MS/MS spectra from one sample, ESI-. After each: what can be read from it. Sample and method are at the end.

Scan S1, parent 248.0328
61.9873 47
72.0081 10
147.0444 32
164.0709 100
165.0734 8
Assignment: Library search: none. Formula candidates: C9H11ClNO5- (90% of fragment height). tR 1.8 min. Energy setting: 40.

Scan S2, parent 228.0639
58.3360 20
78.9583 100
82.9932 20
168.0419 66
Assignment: The ion is C6H15NO6P-. tR 1.9 min. Energy setting: 40.
Peak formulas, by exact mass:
78.9583 = O3P-
168.0419 = C4H11NO4P- (C2H4O2 lost)

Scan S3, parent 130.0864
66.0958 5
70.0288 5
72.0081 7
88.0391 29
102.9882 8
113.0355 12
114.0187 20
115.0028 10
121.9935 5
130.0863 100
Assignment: Likely formula C6H13NO2 ([M-H]-, ion C6H12NO2-). tR 1.9 min. Energy setting: 40.

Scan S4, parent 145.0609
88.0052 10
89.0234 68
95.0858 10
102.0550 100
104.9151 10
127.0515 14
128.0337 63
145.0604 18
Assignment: Likely formula C5H10N2O3 ([M-H]-, ion C5H9N2O3-). tR 1.9 min. Energy setting: 40.
Peak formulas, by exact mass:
89.0234 = C3H5O3- (C2H4N2 lost)
102.0550 = C4H8NO2- (HNCO lost)
128.0337 = C5H6NO3- (NH3 lost)
145.0604 = C5H9N2O3- precursor

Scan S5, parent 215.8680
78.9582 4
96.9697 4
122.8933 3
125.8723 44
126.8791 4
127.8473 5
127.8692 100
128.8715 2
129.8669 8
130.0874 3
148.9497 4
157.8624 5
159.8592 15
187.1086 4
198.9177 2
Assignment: Likely inorganic or metal-containing ion. The spectrum may be mixed. tR 2.2 min. Energy setting: 40.

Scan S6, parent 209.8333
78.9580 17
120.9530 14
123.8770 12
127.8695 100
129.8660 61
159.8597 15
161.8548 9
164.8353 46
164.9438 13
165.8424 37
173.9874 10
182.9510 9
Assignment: Likely inorganic or metal-containing ion. tR 2.2 min. Energy setting: 40.

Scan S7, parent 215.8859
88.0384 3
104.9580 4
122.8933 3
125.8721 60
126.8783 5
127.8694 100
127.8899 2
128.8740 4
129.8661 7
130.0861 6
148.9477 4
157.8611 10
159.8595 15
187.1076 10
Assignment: Likely inorganic or metal-containing ion. tR 2.3 min. Energy setting: 40.

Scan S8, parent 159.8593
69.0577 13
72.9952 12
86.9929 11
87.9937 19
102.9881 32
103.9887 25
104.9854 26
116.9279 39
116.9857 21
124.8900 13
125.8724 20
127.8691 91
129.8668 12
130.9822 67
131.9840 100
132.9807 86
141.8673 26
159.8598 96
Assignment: Likely inorganic or metal-containing ion. The spectrum may be mixed. tR 2.3 min. Energy setting: 40.

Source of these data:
Source: Homo sapiens
Mass spectrometer: Thermo Orbitrap Exploris 120
Run details: material: whole blood; method: negative ion mode, C18; chromatography: Reversed phase; ACQUITY UPLC BEH C18 (100 x 2.1mm,1.7um)
Study: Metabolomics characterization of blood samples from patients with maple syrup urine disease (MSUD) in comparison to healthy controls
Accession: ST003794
